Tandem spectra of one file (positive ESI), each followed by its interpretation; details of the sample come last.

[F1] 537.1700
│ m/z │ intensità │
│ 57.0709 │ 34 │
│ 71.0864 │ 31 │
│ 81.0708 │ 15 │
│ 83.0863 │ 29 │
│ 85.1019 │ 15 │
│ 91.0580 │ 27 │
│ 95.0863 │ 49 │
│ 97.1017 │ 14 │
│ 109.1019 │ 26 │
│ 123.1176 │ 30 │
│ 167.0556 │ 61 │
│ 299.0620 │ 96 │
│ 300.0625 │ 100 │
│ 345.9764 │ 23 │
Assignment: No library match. Formula: undetermined. By mass alone: 123.1176 C9H15+, 109.1019 C8H13+, 97.1017 C7H13+, 95.0863 C7H11+, 85.1019 C6H13+, 83.0863 C6H11+, 81.0708 C6H9+, 71.0864 C5H11+. Retention time: 86.2 min.

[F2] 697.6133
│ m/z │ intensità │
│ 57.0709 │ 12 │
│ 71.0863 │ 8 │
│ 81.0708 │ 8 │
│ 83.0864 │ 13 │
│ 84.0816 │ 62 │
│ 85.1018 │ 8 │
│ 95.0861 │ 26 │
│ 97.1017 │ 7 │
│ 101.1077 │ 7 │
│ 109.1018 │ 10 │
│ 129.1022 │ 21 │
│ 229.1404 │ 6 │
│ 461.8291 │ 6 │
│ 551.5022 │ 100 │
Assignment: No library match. Formula: undetermined. By mass alone: 109.1018 C8H13+, 101.1077 C5H13N2+, 97.1017 C7H13+, 95.0861 C7H11+, 85.1018 C6H13+, 84.0816 C5H10N+, 83.0864 C6H11+, 81.0708 C6H9+, 71.0863 C5H11+. Retention time: 88.1 min.

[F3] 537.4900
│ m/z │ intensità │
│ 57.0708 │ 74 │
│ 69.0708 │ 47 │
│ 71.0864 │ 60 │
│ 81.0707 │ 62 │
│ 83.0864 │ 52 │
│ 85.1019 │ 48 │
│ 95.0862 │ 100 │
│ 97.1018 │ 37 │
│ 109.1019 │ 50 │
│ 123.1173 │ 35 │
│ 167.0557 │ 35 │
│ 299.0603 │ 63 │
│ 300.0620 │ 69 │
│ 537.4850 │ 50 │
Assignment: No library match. Formula: undetermined. By mass alone: 123.1173 C9H15+, 109.1019 C8H13+, 97.1018 C7H13+, 95.0862 C7H11+, 85.1019 C6H13+, 83.0864 C6H11+, 81.0707 C6H9+, 71.0864 C5H11+. Retention time: 86.2 min.

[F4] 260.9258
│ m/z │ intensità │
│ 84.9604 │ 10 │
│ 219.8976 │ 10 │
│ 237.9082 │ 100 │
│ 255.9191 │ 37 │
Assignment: Likely inorganic or metal-containing ion. (p = 0.80). Retention time: 89.3 min.

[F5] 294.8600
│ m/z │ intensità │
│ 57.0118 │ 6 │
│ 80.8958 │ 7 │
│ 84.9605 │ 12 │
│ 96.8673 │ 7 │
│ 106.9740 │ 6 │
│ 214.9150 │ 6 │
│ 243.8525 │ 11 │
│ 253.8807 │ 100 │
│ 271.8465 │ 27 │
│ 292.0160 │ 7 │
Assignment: Likely inorganic or metal-containing ion. (p = 0.80). Retention time: 89.1 min.

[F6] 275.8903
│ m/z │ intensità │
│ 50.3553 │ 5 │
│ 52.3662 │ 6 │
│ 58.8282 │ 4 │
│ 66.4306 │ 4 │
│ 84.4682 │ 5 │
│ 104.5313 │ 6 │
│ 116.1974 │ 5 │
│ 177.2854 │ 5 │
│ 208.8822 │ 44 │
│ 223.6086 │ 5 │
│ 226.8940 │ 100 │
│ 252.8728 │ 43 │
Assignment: Likely inorganic or metal-containing ion. (p = 0.80). Retention time: 89.2 min.

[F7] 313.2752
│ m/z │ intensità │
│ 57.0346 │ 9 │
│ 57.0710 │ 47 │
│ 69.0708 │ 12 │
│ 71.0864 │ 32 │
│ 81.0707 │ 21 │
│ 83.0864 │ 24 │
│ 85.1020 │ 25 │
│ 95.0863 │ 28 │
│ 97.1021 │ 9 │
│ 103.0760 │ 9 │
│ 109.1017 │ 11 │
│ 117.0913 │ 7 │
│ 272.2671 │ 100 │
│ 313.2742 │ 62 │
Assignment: Composition C19H37O3+; not identified further. Likely class: Glycerolipids. (p = 1.00). Retention time: 86.5 min.
Fragment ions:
- 57.0346: C3H5O+
- 57.0710: C4H9+
- 69.0708: C5H9+
- 71.0864: C5H11+
- 81.0707: C6H9+
- 83.0864: C6H11+
- 85.1020: C6H13+
- 95.0863: C7H11+
- 97.1021: C7H13+
- 103.0760: C5H11O2+
- 109.1017: C8H13+
- 117.0913: C6H13O2+
- 313.2742: precursor

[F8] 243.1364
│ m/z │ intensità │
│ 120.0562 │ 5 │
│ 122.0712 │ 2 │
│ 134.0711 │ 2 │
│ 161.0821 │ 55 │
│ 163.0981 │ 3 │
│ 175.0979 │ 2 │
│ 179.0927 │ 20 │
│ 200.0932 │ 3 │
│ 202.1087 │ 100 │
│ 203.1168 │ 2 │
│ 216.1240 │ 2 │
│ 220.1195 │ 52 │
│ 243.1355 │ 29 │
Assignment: Composition C12H15N6+; not identified further. Another ion of the same compound would help confirm this. Retention time: 87.4 min.

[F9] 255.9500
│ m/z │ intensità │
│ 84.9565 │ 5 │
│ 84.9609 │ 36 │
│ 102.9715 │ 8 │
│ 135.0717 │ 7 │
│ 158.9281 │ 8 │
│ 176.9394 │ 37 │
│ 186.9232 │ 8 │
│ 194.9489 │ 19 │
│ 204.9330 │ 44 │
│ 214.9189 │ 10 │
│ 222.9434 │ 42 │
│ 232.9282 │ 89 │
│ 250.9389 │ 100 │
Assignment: Likely inorganic or metal-containing ion. (p = 0.80). Retention time: 88.9 min.

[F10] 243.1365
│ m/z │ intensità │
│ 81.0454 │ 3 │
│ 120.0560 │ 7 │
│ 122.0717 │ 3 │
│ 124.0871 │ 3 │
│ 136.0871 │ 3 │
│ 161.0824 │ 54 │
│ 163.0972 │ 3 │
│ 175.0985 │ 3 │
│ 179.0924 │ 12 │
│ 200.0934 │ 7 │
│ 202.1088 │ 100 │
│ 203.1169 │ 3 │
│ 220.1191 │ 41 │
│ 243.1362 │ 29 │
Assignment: Composition C12H15N6+; not identified further. Another ion of the same compound would help confirm this. Retention time: 86.3 min.

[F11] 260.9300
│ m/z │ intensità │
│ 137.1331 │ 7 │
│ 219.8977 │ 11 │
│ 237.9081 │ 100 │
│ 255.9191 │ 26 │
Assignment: Likely inorganic or metal-containing ion. (p = 0.80). Retention time: 89.2 min.

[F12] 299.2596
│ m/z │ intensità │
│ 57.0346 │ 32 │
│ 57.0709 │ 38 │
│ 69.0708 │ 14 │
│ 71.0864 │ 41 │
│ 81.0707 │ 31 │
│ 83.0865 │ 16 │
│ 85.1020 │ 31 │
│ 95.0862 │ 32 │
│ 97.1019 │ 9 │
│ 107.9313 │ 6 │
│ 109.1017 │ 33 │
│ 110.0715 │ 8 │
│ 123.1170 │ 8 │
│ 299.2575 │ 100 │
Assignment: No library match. Formula: undetermined. By mass alone: 123.1170 C9H15+, 109.1017 C8H13+, 97.1019 C7H13+, 95.0862 C7H11+, 85.1020 C6H13+, 83.0865 C6H11+, 81.0707 C6H9+, 71.0864 C5H11+, 69.0708 C5H9+. Retention time: 86.1 min.

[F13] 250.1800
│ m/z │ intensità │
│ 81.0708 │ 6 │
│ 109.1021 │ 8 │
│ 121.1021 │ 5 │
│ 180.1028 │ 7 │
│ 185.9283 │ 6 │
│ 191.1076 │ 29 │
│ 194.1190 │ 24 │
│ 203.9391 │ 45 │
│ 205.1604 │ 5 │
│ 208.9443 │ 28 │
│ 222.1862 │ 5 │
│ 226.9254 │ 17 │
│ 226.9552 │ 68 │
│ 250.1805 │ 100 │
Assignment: Likely inorganic or metal-containing ion. (p = 0.80). Retention time: 89.9 min.

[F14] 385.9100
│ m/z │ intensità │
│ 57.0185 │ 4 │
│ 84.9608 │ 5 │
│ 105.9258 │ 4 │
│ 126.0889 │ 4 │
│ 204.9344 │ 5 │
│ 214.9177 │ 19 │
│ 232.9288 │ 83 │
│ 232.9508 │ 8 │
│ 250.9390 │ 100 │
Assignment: Likely inorganic or metal-containing ion. (p = 0.80). Retention time: 88.6 min.

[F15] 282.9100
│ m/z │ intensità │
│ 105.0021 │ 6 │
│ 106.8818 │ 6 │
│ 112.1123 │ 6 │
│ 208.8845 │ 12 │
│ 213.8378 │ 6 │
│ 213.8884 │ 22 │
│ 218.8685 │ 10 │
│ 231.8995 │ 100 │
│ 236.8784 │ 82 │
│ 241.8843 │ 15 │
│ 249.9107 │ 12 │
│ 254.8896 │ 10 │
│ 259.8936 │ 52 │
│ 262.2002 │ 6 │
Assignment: Likely inorganic or metal-containing ion. (p = 0.80). Retention time: 89.2 min.

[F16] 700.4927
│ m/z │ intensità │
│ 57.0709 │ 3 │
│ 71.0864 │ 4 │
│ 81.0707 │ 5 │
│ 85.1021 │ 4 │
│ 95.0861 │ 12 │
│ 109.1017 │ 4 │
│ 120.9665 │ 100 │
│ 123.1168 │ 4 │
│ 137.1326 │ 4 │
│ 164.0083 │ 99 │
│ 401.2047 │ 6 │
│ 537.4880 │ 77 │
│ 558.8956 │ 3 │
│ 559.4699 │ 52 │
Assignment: Composition C36H72NNaO8P+; not identified further. Likely class: Glycerophospholipids. (p = 0.99). Retention time: 88.1 min.
Fragment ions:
- 71.0864: C5H11+
- 81.0707: C6H9+
- 85.1021: C6H13+
- 95.0861: C7H11+
- 537.4880: C32H66NaO4+

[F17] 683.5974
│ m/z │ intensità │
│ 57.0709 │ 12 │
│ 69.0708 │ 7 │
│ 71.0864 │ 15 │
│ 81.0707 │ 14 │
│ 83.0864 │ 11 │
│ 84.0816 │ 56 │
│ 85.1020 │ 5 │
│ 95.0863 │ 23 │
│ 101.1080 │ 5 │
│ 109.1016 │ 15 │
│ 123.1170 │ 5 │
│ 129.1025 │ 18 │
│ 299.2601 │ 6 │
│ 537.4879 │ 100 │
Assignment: Best ion formula, uncertain: C40H79N2O6+. (p = 0.61). Retention time: 88.2 min.
Fragment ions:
- 57.0709: C4H9+
- 69.0708: C5H9+
- 71.0864: C5H11+
- 81.0707: C6H9+
- 83.0864: C6H11+
- 84.0816: C5H10N+
- 85.1020: C6H13+
- 95.0863: C7H11+
- 101.1080: C5H13N2+
- 109.1016: C8H13+
- 123.1170: C9H15+
- 129.1025: C6H13N2O+
- 299.2601: C18H35O3+
Structure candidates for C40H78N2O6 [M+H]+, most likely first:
- 7% CCCCCCCCCCCCCCCC(=O)OC(COC(=O)CCCCCCCCCCCCCC)COC(=O)C(N)CCCCN (in silico)
- 4% CCCCCCCCCCCCCCCC(=O)OCC(COC(=O)C(N)CCCCN)OC(=O)CCCCCCCCCCCCCC (in silico)
- 89% something else

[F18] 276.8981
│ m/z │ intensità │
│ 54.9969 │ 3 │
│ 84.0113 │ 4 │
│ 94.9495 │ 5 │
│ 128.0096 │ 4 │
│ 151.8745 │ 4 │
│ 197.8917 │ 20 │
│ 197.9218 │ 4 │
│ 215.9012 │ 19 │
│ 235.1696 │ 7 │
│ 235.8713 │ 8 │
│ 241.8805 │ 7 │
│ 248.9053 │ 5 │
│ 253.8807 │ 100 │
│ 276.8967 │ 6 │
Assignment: Likely inorganic or metal-containing ion. (p = 0.80). Retention time: 89.3 min.

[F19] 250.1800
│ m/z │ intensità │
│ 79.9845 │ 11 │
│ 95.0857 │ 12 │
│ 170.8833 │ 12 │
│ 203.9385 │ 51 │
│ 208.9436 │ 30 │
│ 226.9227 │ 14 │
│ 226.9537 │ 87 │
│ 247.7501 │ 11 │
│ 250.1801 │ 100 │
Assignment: Likely inorganic or metal-containing ion. (p = 0.80). Retention time: 89.0 min.

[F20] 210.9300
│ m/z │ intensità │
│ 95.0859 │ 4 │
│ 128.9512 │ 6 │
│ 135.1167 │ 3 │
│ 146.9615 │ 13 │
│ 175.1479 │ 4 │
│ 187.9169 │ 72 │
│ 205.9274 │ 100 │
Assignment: Likely inorganic or metal-containing ion. (p = 0.80). Retention time: 89.6 min.

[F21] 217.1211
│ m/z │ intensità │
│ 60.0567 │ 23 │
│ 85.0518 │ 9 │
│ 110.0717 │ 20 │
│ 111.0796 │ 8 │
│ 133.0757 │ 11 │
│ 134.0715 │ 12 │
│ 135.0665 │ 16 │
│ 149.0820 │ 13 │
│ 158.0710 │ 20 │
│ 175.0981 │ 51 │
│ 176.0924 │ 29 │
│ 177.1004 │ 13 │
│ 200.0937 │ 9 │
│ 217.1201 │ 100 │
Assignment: Best ion formula, uncertain: C10H13N6+. (p = 0.81). Retention time: 87.9 min.
Fragment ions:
- 110.0717: C5H8N3+
- 134.0715: C7H8N3+ loss of C3H5N3
- 135.0665: C6H7N4+ loss of C4H6N2
- 175.0981: C9H11N4+ loss of CH2N2
- 200.0937: C10H10N5+ loss of NH3
- 217.1201: precursor

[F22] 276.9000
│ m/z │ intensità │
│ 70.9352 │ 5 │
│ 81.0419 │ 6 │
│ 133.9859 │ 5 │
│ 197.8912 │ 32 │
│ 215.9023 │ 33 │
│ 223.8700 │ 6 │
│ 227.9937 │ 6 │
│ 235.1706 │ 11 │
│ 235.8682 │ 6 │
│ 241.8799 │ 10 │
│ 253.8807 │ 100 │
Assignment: Likely inorganic or metal-containing ion. (p = 0.80). Retention time: 90.0 min.

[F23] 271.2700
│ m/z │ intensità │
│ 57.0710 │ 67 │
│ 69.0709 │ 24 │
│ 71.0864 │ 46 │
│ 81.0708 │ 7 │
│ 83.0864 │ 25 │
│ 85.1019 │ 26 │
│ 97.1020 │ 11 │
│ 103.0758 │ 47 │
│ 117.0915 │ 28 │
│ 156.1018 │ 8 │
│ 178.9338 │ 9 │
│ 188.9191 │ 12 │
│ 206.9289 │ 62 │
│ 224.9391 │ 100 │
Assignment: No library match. Formula: undetermined. By mass alone: 71.0864 C5H11+. Retention time: 88.7 min.

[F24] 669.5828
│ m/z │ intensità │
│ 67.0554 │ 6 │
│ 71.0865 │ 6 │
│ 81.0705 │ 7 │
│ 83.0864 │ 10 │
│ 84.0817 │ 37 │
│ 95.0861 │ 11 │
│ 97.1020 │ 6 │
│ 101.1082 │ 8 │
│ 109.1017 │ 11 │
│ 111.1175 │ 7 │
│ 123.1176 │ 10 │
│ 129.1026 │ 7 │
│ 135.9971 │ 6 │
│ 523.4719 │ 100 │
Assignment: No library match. Formula: undetermined. By mass alone: 129.1026 C6H13N2O+, 123.1176 C9H15+, 111.1175 C8H15+, 109.1017 C8H13+, 101.1082 C5H13N2+, 97.1020 C7H13+, 95.0861 C7H11+, 84.0817 C5H10N+, 83.0864 C6H11+, 81.0705 C6H9+. Retention time: 88.2 min.

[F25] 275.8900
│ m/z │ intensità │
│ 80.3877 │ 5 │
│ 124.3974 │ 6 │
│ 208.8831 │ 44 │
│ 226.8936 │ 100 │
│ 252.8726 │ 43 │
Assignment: Likely inorganic or metal-containing ion. (p = 0.80). Retention time: 89.6 min.

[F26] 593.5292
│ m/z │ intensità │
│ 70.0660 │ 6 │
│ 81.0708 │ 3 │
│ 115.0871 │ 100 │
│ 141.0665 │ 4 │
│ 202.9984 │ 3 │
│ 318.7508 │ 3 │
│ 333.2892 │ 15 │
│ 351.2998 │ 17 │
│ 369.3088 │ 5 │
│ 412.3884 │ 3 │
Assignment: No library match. Candidate ion formulas, none certain: C36H69N2O4+ (score 0.33, explains 64%). By mass alone: 115.0871 C5H11N2O+, 70.0660 C4H8N+. Retention time: 87.7 min.

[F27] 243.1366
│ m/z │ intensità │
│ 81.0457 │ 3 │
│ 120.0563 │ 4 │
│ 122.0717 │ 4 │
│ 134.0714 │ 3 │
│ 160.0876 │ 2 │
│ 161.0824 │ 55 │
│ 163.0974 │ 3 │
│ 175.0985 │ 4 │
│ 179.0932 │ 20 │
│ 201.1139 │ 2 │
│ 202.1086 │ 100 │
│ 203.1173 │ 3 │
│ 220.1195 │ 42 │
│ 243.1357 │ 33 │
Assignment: Composition C12H15N6+; not identified further. Another ion of the same compound would help confirm this. Retention time: 88.0 min.

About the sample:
Organism or sample type: Streptomyces coelicolor
Acquired on: Diones UltiMate 3000
Preparation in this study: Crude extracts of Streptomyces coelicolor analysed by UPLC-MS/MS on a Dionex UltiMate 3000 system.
Study: Streptomyces data August 2019
